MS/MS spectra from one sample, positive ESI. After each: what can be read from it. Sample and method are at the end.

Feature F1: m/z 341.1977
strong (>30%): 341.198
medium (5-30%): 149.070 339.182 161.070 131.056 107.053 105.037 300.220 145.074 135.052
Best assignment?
No formula scored well. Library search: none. Retention 4.2 min.

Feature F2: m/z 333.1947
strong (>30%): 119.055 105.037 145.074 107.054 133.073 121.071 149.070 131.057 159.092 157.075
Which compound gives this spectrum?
No formula scored well. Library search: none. Retention 4.2 min.

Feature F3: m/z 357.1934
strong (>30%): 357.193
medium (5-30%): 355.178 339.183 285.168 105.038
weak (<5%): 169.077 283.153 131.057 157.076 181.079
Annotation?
Losses from the precursor: H2O to 339.183. By mass alone: 157.076 C10H9N2+. Tentative formulas, best first: C17H30N2O4P+ 0.16. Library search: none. Retention 4.2 min.

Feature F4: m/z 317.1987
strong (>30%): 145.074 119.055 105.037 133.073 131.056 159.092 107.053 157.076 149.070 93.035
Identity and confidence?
By mass alone: 157.076 C10H9N2+. No formula scored well. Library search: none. Retention 4.2 min.

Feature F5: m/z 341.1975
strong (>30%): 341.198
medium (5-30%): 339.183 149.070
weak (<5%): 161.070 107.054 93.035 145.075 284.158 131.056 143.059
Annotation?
No formula scored well. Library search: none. Retention 4.3 min.

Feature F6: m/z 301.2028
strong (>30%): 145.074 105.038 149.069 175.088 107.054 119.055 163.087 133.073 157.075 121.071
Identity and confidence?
No formula scored well. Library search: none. Retention 4.3 min.

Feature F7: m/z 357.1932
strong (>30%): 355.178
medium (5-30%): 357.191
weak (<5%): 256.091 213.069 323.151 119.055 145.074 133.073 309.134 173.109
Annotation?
Reads as iron adduct ion (FeC15H36NO3Na+). This scan alone may not settle the call. Retention 4.3 min.

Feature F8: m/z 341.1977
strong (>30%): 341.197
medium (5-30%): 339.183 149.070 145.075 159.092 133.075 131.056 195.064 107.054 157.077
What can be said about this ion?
No formula scored well. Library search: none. Retention 4.3 min.

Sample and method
Sample origin: Sarcophyton glaucum
Mass spectrometer: maXis
Method: C18 reverse phase, ESI positive, maXis
Material: soft coral crude extract
Strain: S. glaucum clade D
Extract: dichloromethane-methanol (1:1)
Latitude and longitude as deposited: 7.70 N, 134.56 E
Project: Sarcophyton coral samples from Palau
Repository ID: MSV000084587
